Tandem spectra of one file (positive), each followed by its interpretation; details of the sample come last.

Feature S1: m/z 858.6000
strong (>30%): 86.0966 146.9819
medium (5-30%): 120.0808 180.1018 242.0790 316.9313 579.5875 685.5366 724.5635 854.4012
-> Small ions: 120.0808 C8H10N+, 86.0966 C5H12N+. It comes off at 1066 s.

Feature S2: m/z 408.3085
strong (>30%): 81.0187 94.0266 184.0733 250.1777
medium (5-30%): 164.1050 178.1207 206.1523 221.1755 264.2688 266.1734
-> Unknown. It comes off at 1034 s.

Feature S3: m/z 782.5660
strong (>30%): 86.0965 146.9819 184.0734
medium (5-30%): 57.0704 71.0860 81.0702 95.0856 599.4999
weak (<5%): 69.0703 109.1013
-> Likely formula C42H82NO8P ([M+Na]+, ion C42H82NNaO8P+). Likely class: Glycerophospholipids. Estimated probability 0.74. It comes off at 1002 s.
Peak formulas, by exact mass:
599.4999 C37H68NaO4+
146.9819 C2H5NaO4P+
109.1013 C8H13+
95.0856 C7H11+
86.0965 C5H12N+
81.0702 C6H9+
71.0860 C5H11+
69.0703 C5H9+
57.0704 C4H9+

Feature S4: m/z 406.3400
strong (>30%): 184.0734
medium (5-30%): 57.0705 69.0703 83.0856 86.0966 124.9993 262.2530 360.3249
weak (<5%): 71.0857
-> Small ions: 86.0966 C5H12N+, 83.0856 C6H11+, 69.0703 C5H9+, 57.0705 C4H9+. It comes off at 1084 s.

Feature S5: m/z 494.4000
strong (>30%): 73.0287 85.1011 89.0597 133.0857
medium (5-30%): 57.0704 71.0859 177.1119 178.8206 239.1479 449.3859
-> Small ions: 89.0597 C4H9O2+, 85.1011 C6H13+, 73.0287 C3H5O2+, 71.0859 C5H11+, 57.0704 C4H9+. It comes off at 1097 s.

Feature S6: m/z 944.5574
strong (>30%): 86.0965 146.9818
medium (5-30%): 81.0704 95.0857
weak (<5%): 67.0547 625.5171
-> Small ions: 95.0857 C7H11+, 86.0965 C5H12N+, 81.0704 C6H9+. It comes off at 1060 s.

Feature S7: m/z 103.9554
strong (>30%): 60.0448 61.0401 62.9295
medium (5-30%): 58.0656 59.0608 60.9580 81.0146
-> No confident match or formula. It comes off at 1114 s.

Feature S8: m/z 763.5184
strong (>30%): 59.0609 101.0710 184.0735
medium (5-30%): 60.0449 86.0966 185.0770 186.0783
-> Small ions: 101.0710 C4H9N2O+, 86.0966 C5H12N+, 60.0449 C2H6NO+, 59.0609 C2H7N2+. It comes off at 1067 s.

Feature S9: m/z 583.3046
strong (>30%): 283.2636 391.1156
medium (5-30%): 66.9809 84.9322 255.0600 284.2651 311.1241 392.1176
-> Likely formula C35H44O6 ([M+Na]+, ion C35H44NaO6+). Estimated probability 0.89. It comes off at 1000 s.
Peak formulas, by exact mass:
391.1156 C21H20NaO6+
283.2636 C18H35O2+

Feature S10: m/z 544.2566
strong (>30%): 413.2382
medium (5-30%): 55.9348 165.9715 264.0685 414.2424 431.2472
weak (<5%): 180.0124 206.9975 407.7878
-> Ranked ion formulas (unconfirmed): C24H45NNaO7P2+, score 0.12. It comes off at 983 s.

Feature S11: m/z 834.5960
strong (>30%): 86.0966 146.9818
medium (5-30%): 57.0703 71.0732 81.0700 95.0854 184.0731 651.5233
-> Likely formula C46H86NO8P ([M+Na]+, ion C46H86NNaO8P+). Likely class: Glycerophospholipids. Estimated probability 0.83. It comes off at 1111 s.
Peak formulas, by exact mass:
146.9818 C2H5NaO4P+
95.0854 C7H11+
86.0966 C5H12N+
81.0700 C6H9+
57.0703 C4H9+

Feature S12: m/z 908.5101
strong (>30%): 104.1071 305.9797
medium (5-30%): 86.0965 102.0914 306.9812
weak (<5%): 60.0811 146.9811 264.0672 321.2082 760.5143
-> Small ions: 104.1071 C5H14NO+, 102.0914 C5H12NO+, 86.0965 C5H12N+. It comes off at 1052 s.

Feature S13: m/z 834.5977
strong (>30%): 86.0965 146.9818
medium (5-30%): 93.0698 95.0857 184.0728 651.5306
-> Likely formula C46H86NO8P ([M+Na]+, ion C46H86NNaO8P+). Likely class: Glycerophospholipids. Estimated probability 0.81. It comes off at 1137 s.
Peak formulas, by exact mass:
146.9818 C2H5NaO4P+
95.0857 C7H11+
93.0698 C7H9+
86.0965 C5H12N+

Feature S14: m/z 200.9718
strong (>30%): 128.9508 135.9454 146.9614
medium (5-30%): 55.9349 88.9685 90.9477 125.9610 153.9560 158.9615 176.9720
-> Reads as inorganic or metal-containing ion. A better scan would help confirm this. Estimated probability 0.64. It comes off at 955 s.

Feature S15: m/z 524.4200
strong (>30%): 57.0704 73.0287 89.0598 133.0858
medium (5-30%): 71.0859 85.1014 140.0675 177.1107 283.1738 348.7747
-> Small ions: 133.0858 C6H13O3+, 89.0598 C4H9O2+, 85.1014 C6H13+, 73.0287 C3H5O2+, 71.0859 C5H11+, 57.0704 C4H9+. It comes off at 1033 s.

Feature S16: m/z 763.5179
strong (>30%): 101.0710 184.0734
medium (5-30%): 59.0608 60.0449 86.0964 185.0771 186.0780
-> Small ions: 101.0710 C4H9N2O+, 86.0964 C5H12N+, 60.0449 C2H6NO+, 59.0608 C2H7N2+. It comes off at 1024 s.

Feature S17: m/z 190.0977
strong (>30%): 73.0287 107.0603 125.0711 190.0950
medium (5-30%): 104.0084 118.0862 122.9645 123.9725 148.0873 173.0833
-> Precursor loses C2H2O to 148.0873. Small ions: 148.0873 C8H10N3+, 107.0603 C6H7N2+. It comes off at 1165 s.

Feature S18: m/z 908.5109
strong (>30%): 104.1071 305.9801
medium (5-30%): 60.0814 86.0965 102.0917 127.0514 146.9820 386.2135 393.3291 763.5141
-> Small ions: 104.1071 C5H14NO+, 102.0917 C5H12NO+, 86.0965 C5H12N+, 60.0814 C3H10N+. It comes off at 998 s.

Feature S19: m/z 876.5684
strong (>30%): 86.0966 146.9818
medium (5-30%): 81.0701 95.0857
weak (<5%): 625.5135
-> Small ions: 95.0857 C7H11+, 86.0966 C5H12N+, 81.0701 C6H9+. It comes off at 1039 s.

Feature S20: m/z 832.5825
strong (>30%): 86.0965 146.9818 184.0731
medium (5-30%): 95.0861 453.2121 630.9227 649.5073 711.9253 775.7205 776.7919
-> Likely the lipid PC 38:4 (C46H84NO8P, [M+Na]+). This ion alone may not settle the call. Estimated probability 0.87. It comes off at 1056 s.
Peak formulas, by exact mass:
146.9818 C2H5NaO4P+
95.0861 C7H11+
86.0965 C5H12N+

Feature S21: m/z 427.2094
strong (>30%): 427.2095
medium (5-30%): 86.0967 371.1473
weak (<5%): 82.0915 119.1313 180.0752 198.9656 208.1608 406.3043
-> Precursor loses C4H8 to 371.1473. Small ions: 86.0967 C5H12N+. It comes off at 909 s.

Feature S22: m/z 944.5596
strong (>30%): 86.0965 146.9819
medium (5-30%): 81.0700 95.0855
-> Small ions: 95.0855 C7H11+, 86.0965 C5H12N+, 81.0700 C6H9+. It comes off at 1081 s.

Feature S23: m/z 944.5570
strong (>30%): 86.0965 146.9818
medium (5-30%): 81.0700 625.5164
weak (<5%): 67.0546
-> Small ions: 86.0965 C5H12N+, 81.0700 C6H9+. It comes off at 1135 s.

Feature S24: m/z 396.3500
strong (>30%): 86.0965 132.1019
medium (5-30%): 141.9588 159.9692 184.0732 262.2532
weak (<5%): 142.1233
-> Small ions: 132.1019 C6H14NO2+, 86.0965 C5H12N+. It comes off at 1007 s.

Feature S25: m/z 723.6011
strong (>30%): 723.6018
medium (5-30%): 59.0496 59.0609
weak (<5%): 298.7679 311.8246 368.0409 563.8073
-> Small ions: 59.0609 C2H7N2+, 59.0496 C3H7O+. It comes off at 1156 s.

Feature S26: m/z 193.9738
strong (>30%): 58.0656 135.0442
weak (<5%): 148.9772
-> Reads as inorganic or metal-containing ion. A better scan would help confirm this. Estimated probability 0.78. It comes off at 905 s.

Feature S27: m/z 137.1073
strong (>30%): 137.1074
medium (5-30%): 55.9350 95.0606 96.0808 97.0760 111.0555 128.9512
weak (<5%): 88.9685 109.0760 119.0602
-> Tentative composition C8H13N2+. It comes off at 1159 s.

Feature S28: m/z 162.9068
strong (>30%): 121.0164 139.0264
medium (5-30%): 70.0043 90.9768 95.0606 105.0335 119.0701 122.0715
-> No annotation. It comes off at 1114 s.

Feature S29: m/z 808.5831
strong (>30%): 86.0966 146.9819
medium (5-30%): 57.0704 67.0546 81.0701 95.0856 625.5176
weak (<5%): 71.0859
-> Likely formula C44H84NO8P ([M+Na]+, ion C44H84NNaO8P+). Likely class: Glycerophospholipids. Estimated probability 0.73. It comes off at 1037 s.
Peak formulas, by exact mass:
146.9819 C2H5NaO4P+
95.0856 C7H11+
86.0966 C5H12N+
81.0701 C6H9+
71.0859 C5H11+
67.0546 C5H7+
57.0704 C4H9+

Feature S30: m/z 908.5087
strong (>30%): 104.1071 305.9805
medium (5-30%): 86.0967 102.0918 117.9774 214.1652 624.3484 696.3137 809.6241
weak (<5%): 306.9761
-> Small ions: 104.1071 C5H14NO+, 102.0918 C5H12NO+, 86.0967 C5H12N+. It comes off at 1129 s.

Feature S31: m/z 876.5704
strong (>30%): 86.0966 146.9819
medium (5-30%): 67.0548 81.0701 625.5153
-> Small ions: 86.0966 C5H12N+, 81.0701 C6H9+, 67.0548 C5H7+. It comes off at 1136 s.

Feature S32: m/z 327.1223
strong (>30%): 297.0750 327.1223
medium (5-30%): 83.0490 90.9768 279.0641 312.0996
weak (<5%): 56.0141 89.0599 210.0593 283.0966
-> Likely formula C19H18O5 ([M+H]+, ion C19H19O5+). A better scan would help confirm this. Estimated probability 0.90. It comes off at 1127 s.
Peak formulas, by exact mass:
327.1223 precursor
312.0996 C18H16O5+•
297.0750 C17H13O5+
283.0966 C17H15O4+
279.0641 C17H11O4+
83.0490 C5H7O+

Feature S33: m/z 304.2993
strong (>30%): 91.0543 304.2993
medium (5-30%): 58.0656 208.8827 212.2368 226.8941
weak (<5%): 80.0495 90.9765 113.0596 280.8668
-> [M]+ of C21H38N; a weak lead is Benzododecinium, CCCCCCCCCCCC[N+](C)(C)Cc1ccccc1 or something close to it. Likely class: Benzene and substituted derivatives. Estimated probability 0.68. It comes off at 1040 s.
Peak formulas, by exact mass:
304.2993 precursor
212.2368 C14H30N+
91.0543 C7H7+
80.0495 C5H6N+
58.0656 C3H8N+
Possible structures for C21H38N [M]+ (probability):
Benzododecinium, CCCCCCCCCCCC[N+](C)(C)Cc1ccccc1, p=0.68
none of these, p=0.32

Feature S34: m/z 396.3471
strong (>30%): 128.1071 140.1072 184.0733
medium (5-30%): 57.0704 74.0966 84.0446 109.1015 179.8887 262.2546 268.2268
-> Small ions: 140.1072 C8H14NO+, 128.1071 C7H14NO+, 109.1015 C8H13+, 84.0446 C4H6NO+, 74.0966 C4H12N+, 57.0704 C4H9+. It comes off at 1050 s.

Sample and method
Mass spectrometer: Q-Exactive plus
Study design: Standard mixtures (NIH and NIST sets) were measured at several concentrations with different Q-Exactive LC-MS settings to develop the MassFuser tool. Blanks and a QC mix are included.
Run details: method: MS1 resolution 35K, TOP4; dose: concentration level 2; material: NIH standard mixture; run type: standard
Dataset: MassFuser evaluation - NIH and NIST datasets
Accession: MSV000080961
